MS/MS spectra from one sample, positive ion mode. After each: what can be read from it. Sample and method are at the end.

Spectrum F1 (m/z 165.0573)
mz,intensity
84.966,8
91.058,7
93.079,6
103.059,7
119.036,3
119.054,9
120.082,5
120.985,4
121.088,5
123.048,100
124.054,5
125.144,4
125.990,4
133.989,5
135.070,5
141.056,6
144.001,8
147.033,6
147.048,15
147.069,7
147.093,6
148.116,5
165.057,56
Mass differences fit C2H2O to 123.048. Ranked ion formulas (unconfirmed): C6H13O3S+ (score 0.58, explains 34%). Top candidate: [M+H]+ of C6H12O3S. Under C6H13O3S+: peaks explained: 147.048 C6H11O2S+, 123.048 C4H11O2S+, 119.054 C5H11OS+, 91.058 C4H11S+. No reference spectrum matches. tR 0.9 min.

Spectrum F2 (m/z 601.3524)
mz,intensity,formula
101.071,11,C4H9N2O+
132.104,17,
183.115,11,
197.128,9,C10H17N2O2+
201.128,19,C14H17O+
211.107,8,C10H15N2O3+
214.166,7,C9H20N5O+
222.122,6,
228.133,6,
229.113,6,
230.126,6,
285.130,10,
339.169,30,C15H23N4O5+
355.242,20,C15H35N2O7+
356.253,8,
357.174,39,C10H25N6O8+
358.180,7,C12H28N3O9+
373.250,15,C22H33N2O3+
469.156,7,
470.118,7,
470.264,20,
471.255,7,
516.669,12,
529.750,8,
593.207,6,
597.960,6,
599.266,8,
601.355,100,C27H49N6O9+ (precursor)
Tentative composition C27H49N6O9+. This scan alone may not settle the call. tR 2.9 min.

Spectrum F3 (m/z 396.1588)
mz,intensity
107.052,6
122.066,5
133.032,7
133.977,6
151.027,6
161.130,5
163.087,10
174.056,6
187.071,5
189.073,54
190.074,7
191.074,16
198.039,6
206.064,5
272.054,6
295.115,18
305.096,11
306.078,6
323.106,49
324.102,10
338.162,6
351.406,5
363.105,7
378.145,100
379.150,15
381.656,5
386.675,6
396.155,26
Mass differences fit C3H9NO2 to 305.096. Ranked ion formulas (unconfirmed): C18H26N3O5S+ (score 0.49, explains 81%). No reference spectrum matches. tR 1.8 min.

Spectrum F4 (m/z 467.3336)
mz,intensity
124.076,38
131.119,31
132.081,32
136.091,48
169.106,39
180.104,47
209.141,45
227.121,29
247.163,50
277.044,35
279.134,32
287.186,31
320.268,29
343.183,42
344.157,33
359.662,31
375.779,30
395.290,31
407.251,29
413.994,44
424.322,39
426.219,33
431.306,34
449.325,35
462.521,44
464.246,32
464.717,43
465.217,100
Mass differences fit H2O to 449.325. Low-mass fragments fit 132.081 C9H10N+, 131.119 C6H15N2O+. No formula scored well. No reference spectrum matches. tR 3.9 min.

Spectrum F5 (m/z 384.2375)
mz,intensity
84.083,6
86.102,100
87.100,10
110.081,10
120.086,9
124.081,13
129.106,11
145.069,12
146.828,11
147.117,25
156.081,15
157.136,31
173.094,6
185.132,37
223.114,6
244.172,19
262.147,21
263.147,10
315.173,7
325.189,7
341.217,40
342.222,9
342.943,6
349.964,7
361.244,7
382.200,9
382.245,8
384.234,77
Low-mass fragments fit 156.081 C11H10N+, 147.117 C11H15+. No formula scored well. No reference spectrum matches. tR 2.1 min.

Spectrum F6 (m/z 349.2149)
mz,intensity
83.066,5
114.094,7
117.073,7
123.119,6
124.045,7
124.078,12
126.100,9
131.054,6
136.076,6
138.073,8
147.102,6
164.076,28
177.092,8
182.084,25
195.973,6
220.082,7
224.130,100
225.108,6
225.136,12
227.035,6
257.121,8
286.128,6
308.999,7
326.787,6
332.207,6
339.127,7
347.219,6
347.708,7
Tentative composition C19H29N2O4+. This scan alone may not settle the call. tR 3.4 min.

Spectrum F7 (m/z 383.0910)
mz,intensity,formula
86.102,12,
114.041,7,
115.028,10,
121.032,90,C4H9O2S+
122.037,13,
128.057,19,
130.053,6,
160.046,100,
161.049,9,
166.085,6,
171.045,6,
173.093,7,C7H13N2O3+
174.062,7,
178.054,13,C6H12NO3S+
189.068,6,C7H13N2O2S+
201.090,10,C13H13O2+
220.103,6,
233.999,6,
236.086,6,
244.164,8,
283.187,7,
290.113,6,
327.870,6,
331.220,6,
339.100,38,C15H19N2O5S+
341.216,15,
341.244,9,
365.083,6,C16H17N2O6S+
C16H19N2O7S+; most likely C16H18N2O7S as [M+H]+. No structure assigned. Likely class: Carboxylic acids and derivatives. This scan alone may not settle the call. tR 2.5 min.
Ranked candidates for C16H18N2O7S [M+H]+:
- CC1(C)SC(C(NC(=O)C(=O)c2ccc(O)cc2)C(=O)O)NC1C(=O)O (in silico) 0.20
- other 0.80

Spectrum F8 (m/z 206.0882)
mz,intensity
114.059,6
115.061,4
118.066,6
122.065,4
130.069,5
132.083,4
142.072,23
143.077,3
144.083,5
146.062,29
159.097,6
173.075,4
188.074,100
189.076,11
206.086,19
Mass differences fit CH2O2 + H2O to 142.072. No formula scored well. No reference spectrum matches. tR 0.9 min.

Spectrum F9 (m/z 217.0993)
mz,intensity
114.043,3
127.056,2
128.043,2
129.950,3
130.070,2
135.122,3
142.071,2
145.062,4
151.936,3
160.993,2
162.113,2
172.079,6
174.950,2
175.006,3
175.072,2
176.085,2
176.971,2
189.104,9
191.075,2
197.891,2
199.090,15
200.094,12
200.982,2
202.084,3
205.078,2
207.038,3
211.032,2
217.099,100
Mass differences fit CO to 189.104, CH3NO to 172.079. No formula scored well. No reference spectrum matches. tR 2.7 min.

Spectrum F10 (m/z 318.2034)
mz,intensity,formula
86.100,12,
93.059,6,
114.035,4,
114.096,4,
120.068,6,
134.090,4,
150.069,7,
155.077,9,
159.116,100,C12H15+
160.048,4,
160.102,5,
160.125,6,
169.097,6,C8H13N2O2+
173.101,5,
173.129,27,C8H17N2O2+
183.117,4,
187.110,34,
188.033,6,
189.071,11,
195.157,5,
201.121,15,
231.154,5,
246.864,5,
277.055,7,
288.118,5,
294.166,6,
311.946,5,
318.200,9,C14H28N3O5+ (precursor)
Tentative composition C14H28N3O5+. This scan alone may not settle the call. tR 2.0 min.

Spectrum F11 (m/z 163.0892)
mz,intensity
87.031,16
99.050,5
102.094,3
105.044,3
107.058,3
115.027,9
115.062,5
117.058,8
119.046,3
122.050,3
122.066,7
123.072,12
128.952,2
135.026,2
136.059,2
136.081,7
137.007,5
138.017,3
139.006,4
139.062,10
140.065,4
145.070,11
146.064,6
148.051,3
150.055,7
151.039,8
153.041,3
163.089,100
Mass differences fit NH3 to 146.064. No formula scored well. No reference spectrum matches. tR 0.8 min.

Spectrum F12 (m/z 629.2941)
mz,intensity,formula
130.956,11,
202.084,14,
206.942,12,
220.139,12,
280.088,9,C19H10N3+
301.171,10,
313.151,17,
326.137,10,
327.131,13,
332.141,9,
336.091,10,
345.136,11,
359.014,12,
381.140,38,
384.084,11,
505.212,25,
506.278,14,C31H37N3NaO2+
525.206,10,
526.631,10,
533.235,10,C27H34N4NaO6+
540.015,10,
550.517,10,
559.263,11,
581.305,10,
599.162,10,
620.699,10,
620.811,12,
629.293,100,C33H42N4NaO7+ (precursor)
Tentative composition C33H42N4NaO7+. Likely class: Tetrapyrroles and derivatives. Another ion of the same compound would help confirm this. tR 4.1 min.

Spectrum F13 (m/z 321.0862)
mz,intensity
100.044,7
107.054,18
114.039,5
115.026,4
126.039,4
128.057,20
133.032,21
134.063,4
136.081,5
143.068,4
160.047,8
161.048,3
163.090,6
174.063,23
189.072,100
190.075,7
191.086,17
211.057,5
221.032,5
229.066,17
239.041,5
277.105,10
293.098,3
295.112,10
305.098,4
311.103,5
Tentative composition C16H14N2NaO4+. Another ion of the same compound would help confirm this. Much of the strong signal is not assigned to this ion. tR 0.7 min.

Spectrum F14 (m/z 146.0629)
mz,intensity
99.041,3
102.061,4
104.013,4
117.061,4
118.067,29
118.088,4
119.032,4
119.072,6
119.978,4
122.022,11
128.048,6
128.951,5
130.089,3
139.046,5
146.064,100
C6H12NOS+; most likely C6H11NOS as [M+H]+. No structure assigned. tR 1.0 min.

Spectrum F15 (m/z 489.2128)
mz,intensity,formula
124.077,13,
147.122,9,
151.041,10,
175.128,8,
187.114,7,
210.845,7,
263.039,8,
270.142,7,
287.089,8,
317.004,7,
320.131,11,
329.037,8,
334.121,7,
343.699,9,
354.293,7,
366.101,18,
366.146,100,
367.148,33,
368.160,9,C20H22N3O4+
370.147,8,C24H20NO3+
371.252,11,
414.100,7,
427.265,8,
445.023,7,
455.498,7,
470.174,7,
470.444,12,
489.215,51,C27H29N4O5+ (precursor)
Tentative composition C27H29N4O5+. tR 3.7 min.
Ranked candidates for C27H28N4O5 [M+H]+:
- COc1ccc(C(=O)N2CC3CC(C2)c2c(NC(=O)Nc4ccccc4OC)ccc(=O)n2C3)cc1 0.21
- COc1ccc(C(=O)N2CC3CC(C2)c2ccc(NC(=O)Nc4ccccc4OC)c(=O)n2C3)cc1 0.08
- COc1ccc(NC(=O)N2CC3CC(C2)c2ccc(NC(=O)COc4ccccc4)c(=O)n2C3)cc1 0.07
- COc1ccccc1NC(=O)Nc1ccc2n(c1=O)CC1CC2CN(C(=O)COc2ccccc2)C1 0.04
- other 0.60

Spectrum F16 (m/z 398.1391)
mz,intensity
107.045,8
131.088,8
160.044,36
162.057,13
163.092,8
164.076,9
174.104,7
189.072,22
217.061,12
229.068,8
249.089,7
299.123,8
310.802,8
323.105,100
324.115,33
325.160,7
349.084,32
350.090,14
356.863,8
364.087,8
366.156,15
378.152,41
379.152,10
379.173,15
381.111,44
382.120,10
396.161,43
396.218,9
Mass differences fit NH3 to 381.111, C2H5NO2 to 323.105. No formula scored well. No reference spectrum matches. tR 2.1 min.

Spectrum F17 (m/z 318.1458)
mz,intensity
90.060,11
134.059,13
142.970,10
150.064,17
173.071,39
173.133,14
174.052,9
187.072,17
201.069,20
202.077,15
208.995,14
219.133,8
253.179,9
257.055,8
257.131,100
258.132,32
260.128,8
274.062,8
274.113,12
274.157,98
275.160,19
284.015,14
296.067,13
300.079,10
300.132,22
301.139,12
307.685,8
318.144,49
C16H20N3O4+; most likely C16H19N3O4 as [M+H]+. No structure assigned. tR 1.0 min.

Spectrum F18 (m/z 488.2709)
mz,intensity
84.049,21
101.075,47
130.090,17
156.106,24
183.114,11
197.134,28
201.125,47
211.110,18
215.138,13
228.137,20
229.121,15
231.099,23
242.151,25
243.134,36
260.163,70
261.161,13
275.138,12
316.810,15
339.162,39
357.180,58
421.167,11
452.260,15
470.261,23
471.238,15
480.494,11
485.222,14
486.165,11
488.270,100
Mass differences fit H2O to 470.261. No formula scored well. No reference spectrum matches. tR 2.3 min.

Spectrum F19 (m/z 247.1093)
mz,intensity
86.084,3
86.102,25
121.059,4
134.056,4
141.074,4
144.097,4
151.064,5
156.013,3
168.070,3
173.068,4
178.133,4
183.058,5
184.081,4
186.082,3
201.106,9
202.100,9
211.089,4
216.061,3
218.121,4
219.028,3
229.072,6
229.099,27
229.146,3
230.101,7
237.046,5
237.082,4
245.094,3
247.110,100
Mass differences fit H2O to 229.099, 2 H2O to 211.089. No formula scored well. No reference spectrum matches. tR 2.2 min.

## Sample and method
Organism: Homo sapiens
Mass spectrometer: impact
Time: day 18
Method: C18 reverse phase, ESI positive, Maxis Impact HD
Extract: ethanol-water (9:1)
Clinical group: healthy
Material: feces
Study: Malawi Legume Study
